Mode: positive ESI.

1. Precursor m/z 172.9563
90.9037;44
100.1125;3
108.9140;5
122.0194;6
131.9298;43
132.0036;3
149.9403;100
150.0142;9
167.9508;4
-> Likely inorganic or metal-containing ion. tR 0.6 min.

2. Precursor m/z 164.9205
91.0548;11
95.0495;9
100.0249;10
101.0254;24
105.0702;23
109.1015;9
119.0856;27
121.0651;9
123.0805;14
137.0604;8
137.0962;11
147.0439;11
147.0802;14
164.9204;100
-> Not annotated. tR 0.6 min.

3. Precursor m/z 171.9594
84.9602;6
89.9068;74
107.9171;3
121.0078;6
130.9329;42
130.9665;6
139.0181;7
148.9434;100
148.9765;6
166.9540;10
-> Likely inorganic or metal-containing ion. tR 0.6 min.

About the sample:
Source given for the study: environmental samples
Mass spectrometer: Q Exactive
Preparation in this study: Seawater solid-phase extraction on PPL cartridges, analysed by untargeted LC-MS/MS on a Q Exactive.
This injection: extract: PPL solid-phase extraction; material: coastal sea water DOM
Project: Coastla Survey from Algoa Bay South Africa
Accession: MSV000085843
